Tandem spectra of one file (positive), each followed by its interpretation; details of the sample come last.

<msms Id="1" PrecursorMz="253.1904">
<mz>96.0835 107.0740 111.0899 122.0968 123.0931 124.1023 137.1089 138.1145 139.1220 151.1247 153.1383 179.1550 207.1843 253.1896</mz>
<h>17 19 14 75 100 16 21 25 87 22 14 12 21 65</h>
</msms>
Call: C14H25N2O2+; most likely C14H24N2O2 as [M+H]+. No structure assigned. Likely class: Carboxylic acids and derivatives. (p = 0.72). Retention 216 s.
Peak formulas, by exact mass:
  122.0968 C8H12N+
  123.0931 C7H11N2+
  137.1089 C8H13N2+
  139.1220 C8H15N2+
  151.1247 C9H15N2+
  153.1383 C9H17N2+
  179.1550 C11H19N2+ (C3H6O2 lost)
  207.1843 C13H23N2+ (CH2O2 lost)
  253.1896 C14H25N2O2+ (precursor)

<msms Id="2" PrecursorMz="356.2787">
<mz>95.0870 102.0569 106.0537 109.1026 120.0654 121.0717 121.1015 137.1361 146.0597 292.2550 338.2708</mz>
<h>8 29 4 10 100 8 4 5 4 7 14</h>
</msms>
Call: C20H38NO4+; most likely C20H37NO4 as [M+H]+. No structure assigned. This scan alone may not settle the call. (p = 0.78). Retention 309 s.
Peak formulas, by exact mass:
  95.0870 C7H11+
  109.1026 C8H13+
  120.0654 C4H10NO3+
  121.1015 C9H13+
  146.0597 C9H8NO+
  338.2708 C20H36NO3+ (H2O lost)

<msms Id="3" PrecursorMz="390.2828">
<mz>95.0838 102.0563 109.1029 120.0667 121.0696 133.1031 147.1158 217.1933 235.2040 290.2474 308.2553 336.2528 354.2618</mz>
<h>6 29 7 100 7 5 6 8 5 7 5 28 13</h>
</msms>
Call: C20H40NO6+; most likely C20H39NO6 as [M+H]+. No structure assigned. (p = 0.85). Retention 239 s.
Peak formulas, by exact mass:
  102.0563 C4H8NO2+
  109.1029 C8H13+
  120.0667 C4H10NO3+
  147.1158 C11H15+
  290.2474 C19H32NO+
  336.2528 C20H34NO3+ (3 H2O lost)
  354.2618 C20H36NO4+ (2 H2O lost)

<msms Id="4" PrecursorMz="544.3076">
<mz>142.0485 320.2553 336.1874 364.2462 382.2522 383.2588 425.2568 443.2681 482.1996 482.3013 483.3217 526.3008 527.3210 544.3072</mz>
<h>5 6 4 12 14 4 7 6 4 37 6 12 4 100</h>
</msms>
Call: C25H47NNaO10+; most likely C25H47NO10 as [M+Na]+. No structure assigned. Another ion of the same compound would help confirm this. (p = 0.78). Retention 255 s.
Peak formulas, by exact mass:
  142.0485 C4H9NNaO3+
  320.2553 C18H35NNaO2+
  364.2462 C19H35NNaO4+
  425.2568 C23H37O7+
  443.2681 C23H39O8+
  482.3013 C22H44NO10+ (C3H3Na lost)
  526.3008 C25H45NNaO9+ (H2O lost)
  544.3072 C25H47NNaO10+ (precursor)

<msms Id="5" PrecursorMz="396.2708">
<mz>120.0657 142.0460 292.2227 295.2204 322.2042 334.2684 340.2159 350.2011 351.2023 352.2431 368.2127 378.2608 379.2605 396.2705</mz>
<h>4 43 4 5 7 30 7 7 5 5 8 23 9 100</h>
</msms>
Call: The ion is C20H39NNaO5+. Retention 309 s.

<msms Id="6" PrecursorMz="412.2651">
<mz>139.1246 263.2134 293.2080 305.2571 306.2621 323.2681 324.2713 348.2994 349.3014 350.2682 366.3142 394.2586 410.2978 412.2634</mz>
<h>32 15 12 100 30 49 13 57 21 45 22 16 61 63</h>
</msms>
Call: Mass differences fit H2O to 394.2586. Small ions: 139.1246 C8H15N2+. No confident formula. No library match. Retention 261 s.

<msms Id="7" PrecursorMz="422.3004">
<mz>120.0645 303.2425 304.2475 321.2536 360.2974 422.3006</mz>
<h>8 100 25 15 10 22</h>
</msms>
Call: Small ions: 120.0645 C4H10NO3+. Formula candidates: C23H40N3O4+ (80% of fragment height). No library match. Retention 292 s.

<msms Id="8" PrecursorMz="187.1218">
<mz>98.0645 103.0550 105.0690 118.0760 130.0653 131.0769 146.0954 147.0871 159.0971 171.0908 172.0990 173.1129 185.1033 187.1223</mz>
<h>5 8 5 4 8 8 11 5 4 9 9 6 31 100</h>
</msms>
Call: Ion formula probably C12H15N2+. This scan alone may not settle the call. Retention 285 s.

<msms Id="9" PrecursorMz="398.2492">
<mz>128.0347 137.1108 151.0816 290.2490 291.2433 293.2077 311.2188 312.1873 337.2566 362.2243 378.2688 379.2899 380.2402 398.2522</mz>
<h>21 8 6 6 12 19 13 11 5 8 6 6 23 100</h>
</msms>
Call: Ion formula probably C19H37NNaO6+. Another ion of the same compound would help confirm this. (p = 0.74). Retention 234 s.
Peak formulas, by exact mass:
  128.0347 C5H6NO3+
  293.2077 C16H30NaO3+
  311.2188 C16H32NaO4+ (C3H5NO2 lost)
  380.2402 C19H35NNaO5+ (H2O lost)
  398.2522 C19H37NNaO6+ (precursor)

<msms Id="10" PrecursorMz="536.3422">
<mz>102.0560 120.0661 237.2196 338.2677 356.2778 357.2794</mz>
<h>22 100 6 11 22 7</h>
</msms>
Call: C26H50NO10+; most likely C26H49NO10 as [M+H]+. No structure assigned. (p = 0.76). Retention 266 s.
Peak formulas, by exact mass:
  102.0560 C4H8NO2+
  120.0661 C4H10NO3+
  338.2677 C20H36NO3+
  356.2778 C20H38NO4+

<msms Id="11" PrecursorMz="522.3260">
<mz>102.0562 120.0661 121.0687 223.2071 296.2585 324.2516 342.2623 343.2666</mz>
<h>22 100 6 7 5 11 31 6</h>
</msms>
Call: C25H48NO10+; most likely C25H47NO10 as [M+H]+. No structure assigned. (p = 0.83). Retention 254 s.
Peak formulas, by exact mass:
  102.0562 C4H8NO2+
  120.0661 C4H10NO3+
  223.2071 C15H27O+
  296.2585 C18H34NO2+
  324.2516 C19H34NO3+
  342.2623 C19H36NO4+

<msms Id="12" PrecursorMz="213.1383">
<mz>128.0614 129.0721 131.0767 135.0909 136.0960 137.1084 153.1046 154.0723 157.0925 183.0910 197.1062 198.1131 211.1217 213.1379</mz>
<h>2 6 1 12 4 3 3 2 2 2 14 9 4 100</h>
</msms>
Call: The ion is C14H17N2+. This scan alone may not settle the call. Retention 273 s.

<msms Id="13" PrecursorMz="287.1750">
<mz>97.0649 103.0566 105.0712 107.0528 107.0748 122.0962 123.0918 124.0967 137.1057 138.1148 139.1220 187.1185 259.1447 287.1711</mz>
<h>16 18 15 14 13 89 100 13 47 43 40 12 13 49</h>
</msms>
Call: C17H23N2O2+; most likely C17H22N2O2 as [M+H]+. No structure assigned. (p = 0.81). Retention 221 s.
Peak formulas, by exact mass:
  97.0649 C6H9O+
  105.0712 C8H9+
  122.0962 C8H12N+
  123.0918 C7H11N2+
  139.1220 C8H15N2+
  259.1447 C15H19N2O2+ (C2H4 lost)

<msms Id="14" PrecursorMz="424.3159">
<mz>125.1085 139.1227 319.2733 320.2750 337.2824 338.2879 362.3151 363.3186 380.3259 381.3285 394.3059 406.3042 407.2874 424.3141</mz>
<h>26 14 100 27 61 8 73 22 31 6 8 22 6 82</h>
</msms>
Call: Mass differences fit CO2 to 380.3259. Small ions: 125.1085 C7H13N2+. No confident formula. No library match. Retention 277 s.

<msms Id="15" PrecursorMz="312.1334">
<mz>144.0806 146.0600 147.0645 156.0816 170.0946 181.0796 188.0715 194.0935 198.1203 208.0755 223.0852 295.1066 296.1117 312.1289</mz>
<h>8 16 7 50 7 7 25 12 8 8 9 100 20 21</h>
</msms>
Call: C17H18N3O3+; most likely C17H17N3O3 as [M+H]+. No structure assigned. (p = 0.78). Retention 228 s.
Peak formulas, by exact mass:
  144.0806 C10H10N+
  146.0600 C9H8NO+
  156.0816 C11H10N+
  188.0715 C11H10NO2+
  194.0935 C9H12N3O2+
  208.0755 C14H10NO+
  223.0852 C14H11N2O+ (C3H7NO2 lost)
  295.1066 C17H15N2O3+ (NH3 lost)

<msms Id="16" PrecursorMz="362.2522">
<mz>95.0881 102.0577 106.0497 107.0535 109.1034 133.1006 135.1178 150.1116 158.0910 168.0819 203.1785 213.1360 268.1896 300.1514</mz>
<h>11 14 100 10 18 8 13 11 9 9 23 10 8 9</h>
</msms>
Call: Ion formula probably C18H36NO6+. This scan alone may not settle the call. (p = 0.86). Retention 238 s.
Possible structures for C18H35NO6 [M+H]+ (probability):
  Broussonetine F, O=C(CCCCO)CCCCCCCC(O)C1NC(CO)C(O)C1O: 0.11
  Broussonetine E, O=C(CCCO)CCCCCCCCC(O)C1NC(CO)C(O)C1O: 0.03
  other: 0.86
Peak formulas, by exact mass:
  106.0497 C3H8NO3+
  133.1006 C10H13+
  135.1178 C10H15+
  150.1116 C6H16NO3+
  168.0819 C12H10N+
  203.1785 C15H23+
  268.1896 C15H26NO3+ (C3H10O3 lost)

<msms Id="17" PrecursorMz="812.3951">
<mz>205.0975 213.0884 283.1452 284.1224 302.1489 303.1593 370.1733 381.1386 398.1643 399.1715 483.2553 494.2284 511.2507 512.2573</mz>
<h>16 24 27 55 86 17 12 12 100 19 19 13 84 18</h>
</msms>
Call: C38H54N9O11+; most likely C38H53N9O11 as [M+H]+. No structure assigned. (p = 0.75). Retention 211 s.
Peak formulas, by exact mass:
  205.0975 C11H13N2O2+
  283.1452 C17H19N2O2+

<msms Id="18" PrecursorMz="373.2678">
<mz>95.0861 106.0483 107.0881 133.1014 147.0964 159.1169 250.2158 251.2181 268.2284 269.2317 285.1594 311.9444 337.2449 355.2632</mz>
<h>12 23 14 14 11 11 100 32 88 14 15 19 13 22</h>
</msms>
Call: Tentatively Lipoxamycin, CC(C)CCCC(=O)CCCCCCC(=O)CCN(O)C(=O)C(N)CO (C19H36N2O5, [M+H]+). (p = 0.68). Retention 216 s.
Possible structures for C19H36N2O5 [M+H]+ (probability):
  Lipoxamycin, CC(C)CCCC(=O)CCCCCCC(=O)CCN(O)C(=O)C(N)CO: 0.68
  other: 0.32
Peak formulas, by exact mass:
  95.0861 C7H11+
  133.1014 C10H13+
  159.1169 C12H15+
  250.2158 C16H28NO+
  268.2284 C16H30NO2+
  355.2632 C19H35N2O4+ (H2O lost)

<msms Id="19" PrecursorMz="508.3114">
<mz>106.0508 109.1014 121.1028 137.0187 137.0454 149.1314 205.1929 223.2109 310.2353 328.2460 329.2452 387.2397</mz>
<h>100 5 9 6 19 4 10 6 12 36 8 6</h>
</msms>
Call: Ion formula probably C24H46NO10+. This scan alone may not settle the call. (p = 0.82). Retention 249 s.
Possible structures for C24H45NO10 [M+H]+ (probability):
  Broussonetine A, O=C(CCCO)CCCCCCCCCC1NC(CO)C(O)C1OC1OC(CO)C(O)C(O)C1O: 0.14
  Broussonetine B, O=C(CCCCO)CCCCCCCCC1NC(CO)C(O)C1OC1OC(CO)C(O)C(O)C1O: 0.13
  O=C(O)CC(CCCCCCCCCC1CCC(O)C(CO)N1)OC1OC(CO)C(O)C(O)C1O: 0.03
  other: 0.70
Peak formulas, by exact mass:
  106.0508 C3H8NO3+
  109.1014 C8H13+
  121.1028 C9H13+
  137.0454 C4H9O5+
  149.1314 C11H17+
  387.2397 C20H35O7+

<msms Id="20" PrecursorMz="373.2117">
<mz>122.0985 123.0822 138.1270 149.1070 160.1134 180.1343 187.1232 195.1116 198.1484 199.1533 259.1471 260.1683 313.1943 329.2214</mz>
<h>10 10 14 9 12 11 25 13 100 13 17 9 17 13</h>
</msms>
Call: Ion formula probably C21H29N2O4+. (p = 0.60). Retention 275 s.
Peak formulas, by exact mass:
  123.0822 C8H11O+
  138.1270 C9H16N+
  149.1070 C9H13N2+
  160.1134 C11H14N+
  187.1232 C12H15N2+
  195.1116 C10H15N2O2+
  198.1484 C11H20NO2+
  313.1943 C19H25N2O2+ (C2H4O2 lost)
  329.2214 C20H29N2O2+ (CO2 lost)

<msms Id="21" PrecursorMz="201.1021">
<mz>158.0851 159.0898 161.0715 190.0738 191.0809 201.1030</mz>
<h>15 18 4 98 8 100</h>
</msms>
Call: Ion formula probably C12H13N2O+. Some main peaks are unassigned, so the spectrum may be mixed. Retention 220 s.

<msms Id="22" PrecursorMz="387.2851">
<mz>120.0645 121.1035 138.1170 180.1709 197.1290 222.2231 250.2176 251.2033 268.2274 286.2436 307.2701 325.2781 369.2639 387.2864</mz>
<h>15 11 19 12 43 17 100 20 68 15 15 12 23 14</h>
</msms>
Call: C20H39N2O5+; most likely C20H38N2O5 as [M+H]+. No structure assigned. This scan alone may not settle the call. (p = 0.90). Retention 223 s.
Peak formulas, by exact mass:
  120.0645 C4H10NO3+
  197.1290 C10H17N2O2+
  222.2231 C15H28N+
  250.2176 C16H28NO+
  251.2033 C16H27O2+
  268.2274 C16H30NO2+
  387.2864 C20H39N2O5+ (precursor)

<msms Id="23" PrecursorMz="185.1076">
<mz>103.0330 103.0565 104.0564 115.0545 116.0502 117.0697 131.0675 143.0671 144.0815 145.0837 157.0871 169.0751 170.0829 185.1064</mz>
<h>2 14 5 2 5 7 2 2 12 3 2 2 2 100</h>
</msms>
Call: The ion is C12H13N2+. Retention 282 s.

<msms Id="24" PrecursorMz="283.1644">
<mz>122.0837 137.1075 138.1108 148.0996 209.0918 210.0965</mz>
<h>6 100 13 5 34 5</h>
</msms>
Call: Mass differences fit C6H10O4 to 137.1075. Formula candidates: C14H23N2O4+ (68% of fragment height). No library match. Retention 212 s.

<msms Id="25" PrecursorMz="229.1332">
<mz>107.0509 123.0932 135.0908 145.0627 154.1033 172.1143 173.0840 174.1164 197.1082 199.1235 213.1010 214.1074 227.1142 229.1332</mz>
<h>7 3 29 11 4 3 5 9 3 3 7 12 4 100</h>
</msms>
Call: C14H17N2O+; most likely C14H16N2O as [M+H]+. No structure assigned. (p = 0.82). Retention 212 s.
Peak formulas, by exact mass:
  107.0509 C7H7O+
  123.0932 C7H11N2+
  135.0908 C8H11N2+ (C6H6O lost)
  197.1082 C13H13N2+ (CH4O lost)
  199.1235 C13H15N2+ (CH2O lost)
  213.1010 C13H13N2O+ (CH4 lost)
  229.1332 C14H17N2O+ (precursor)

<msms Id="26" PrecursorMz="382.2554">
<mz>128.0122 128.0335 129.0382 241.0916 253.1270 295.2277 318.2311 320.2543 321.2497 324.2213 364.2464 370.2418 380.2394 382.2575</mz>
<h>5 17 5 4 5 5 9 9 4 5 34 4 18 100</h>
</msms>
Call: Ion formula probably C19H37NNaO5+. This scan alone may not settle the call. (p = 0.85). Retention 300 s.
Peak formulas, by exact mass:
  318.2311 C16H32NO5+ (C3H5Na lost)
  320.2543 C18H35NNaO2+ (CH2O3 lost)
  364.2464 C19H35NNaO4+ (H2O lost)
  382.2575 C19H37NNaO5+ (precursor)

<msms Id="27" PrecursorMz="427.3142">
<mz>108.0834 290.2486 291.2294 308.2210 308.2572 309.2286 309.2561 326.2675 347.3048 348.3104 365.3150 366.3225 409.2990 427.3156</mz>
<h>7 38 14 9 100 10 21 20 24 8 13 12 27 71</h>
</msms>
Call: Formula candidates: C23H43N2O5+ (79% of fragment height). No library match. Retention 305 s.

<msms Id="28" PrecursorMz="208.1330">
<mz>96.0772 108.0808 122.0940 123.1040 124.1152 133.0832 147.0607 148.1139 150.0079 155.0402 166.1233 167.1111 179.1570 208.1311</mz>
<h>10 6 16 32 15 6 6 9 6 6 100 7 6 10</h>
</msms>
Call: Ion formula probably C12H18NO2+. This scan alone may not settle the call. (p = 0.89). Retention 253 s.
Peak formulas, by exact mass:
  108.0808 C7H10N+
  148.1139 C10H14N+ (C2H4O2 lost)
  166.1233 C10H16NO+ (C2H2O lost)

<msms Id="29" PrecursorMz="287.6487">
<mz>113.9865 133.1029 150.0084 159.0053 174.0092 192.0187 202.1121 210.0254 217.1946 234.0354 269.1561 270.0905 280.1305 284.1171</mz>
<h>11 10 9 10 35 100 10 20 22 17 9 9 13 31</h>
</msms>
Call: No confident formula. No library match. Retention 267 s.

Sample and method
Species: Bacillus subtilis
Mass spectrometer: maXis
Strain: EA-CB0015
Genotype: morphotype S
Title: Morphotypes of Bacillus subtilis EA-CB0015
